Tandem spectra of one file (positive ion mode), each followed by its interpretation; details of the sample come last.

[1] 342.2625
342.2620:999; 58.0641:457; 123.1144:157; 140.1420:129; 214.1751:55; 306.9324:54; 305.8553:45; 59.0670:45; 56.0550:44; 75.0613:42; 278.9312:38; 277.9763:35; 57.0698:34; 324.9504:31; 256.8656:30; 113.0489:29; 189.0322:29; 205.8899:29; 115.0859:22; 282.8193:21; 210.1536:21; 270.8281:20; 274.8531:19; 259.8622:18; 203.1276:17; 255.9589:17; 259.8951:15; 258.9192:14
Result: Best ion formula, uncertain: C19H36NO4+. Confidence 0.75. Elutes at 678 s.

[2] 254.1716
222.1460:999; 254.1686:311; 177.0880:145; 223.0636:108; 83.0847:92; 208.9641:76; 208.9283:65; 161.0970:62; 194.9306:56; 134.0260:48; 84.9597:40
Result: Precursor loses CH4O to 222.1460. Formula: undetermined. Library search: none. Elutes at 680 s.

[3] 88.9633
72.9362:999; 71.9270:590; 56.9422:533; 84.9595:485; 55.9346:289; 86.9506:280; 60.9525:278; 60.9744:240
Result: Likely inorganic or metal-containing ion. Confidence 0.80. Elutes at 680 s.

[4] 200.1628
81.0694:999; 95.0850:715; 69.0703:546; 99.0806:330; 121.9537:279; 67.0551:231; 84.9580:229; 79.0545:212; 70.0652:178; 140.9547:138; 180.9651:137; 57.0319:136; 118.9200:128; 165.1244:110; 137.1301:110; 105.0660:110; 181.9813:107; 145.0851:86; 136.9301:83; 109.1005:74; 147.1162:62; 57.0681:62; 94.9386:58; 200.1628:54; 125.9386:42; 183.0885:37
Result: Best ion formula, uncertain: C11H22NO2+. Confidence 0.68. Elutes at 681 s.

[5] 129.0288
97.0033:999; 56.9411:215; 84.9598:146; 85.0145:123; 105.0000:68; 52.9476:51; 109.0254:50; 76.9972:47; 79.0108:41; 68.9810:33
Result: Precursor loses CH4O to 97.0033. Ranked ion formulas (unconfirmed): C4H5N2O3+ 0.47. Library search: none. Elutes at 686 s.

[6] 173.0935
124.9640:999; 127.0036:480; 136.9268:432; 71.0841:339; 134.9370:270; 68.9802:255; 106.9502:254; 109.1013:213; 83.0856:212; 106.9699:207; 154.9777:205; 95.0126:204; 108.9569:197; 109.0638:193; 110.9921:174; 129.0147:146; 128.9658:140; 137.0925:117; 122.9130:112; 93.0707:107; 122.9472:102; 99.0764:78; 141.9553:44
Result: Best ion formula, uncertain: C10H14NaO+. This ion alone may not settle the call. Much of the strong signal is not assigned to this ion. Elutes at 687 s.

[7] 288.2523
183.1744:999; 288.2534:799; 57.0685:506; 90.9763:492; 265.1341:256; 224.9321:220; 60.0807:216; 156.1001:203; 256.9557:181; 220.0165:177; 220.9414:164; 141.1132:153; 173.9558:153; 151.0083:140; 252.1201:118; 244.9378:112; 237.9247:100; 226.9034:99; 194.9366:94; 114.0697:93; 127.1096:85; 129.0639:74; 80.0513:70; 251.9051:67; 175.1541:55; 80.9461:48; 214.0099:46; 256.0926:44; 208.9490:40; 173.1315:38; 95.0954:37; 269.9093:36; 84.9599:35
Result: Composition C16H34NO3+; not identified further. Elutes at 688 s.

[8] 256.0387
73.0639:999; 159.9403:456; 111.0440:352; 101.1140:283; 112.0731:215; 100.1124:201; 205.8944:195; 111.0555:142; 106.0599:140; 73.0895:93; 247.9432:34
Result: Formula: undetermined. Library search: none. Elutes at 690 s.

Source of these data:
Organism: Mus musculus
MS platform: 6545 Q-TOF LC/MS
Preparation in this study: BALF extracted with chloroform-methanol-water (1:3:1); LC-MS/MS on Agilent 6545 Q-TOF, Poroshell 120 SB-C18 column (2.1x100 mm, 2.7 um), positive mode.
This injection: material: bronchoalveolar lavage fluid; extract: chloroform-methanol-water (1:3:1); latitude and longitude as deposited: 40.00 N, 83.02 W; health: healthy; treatment: untreated
Data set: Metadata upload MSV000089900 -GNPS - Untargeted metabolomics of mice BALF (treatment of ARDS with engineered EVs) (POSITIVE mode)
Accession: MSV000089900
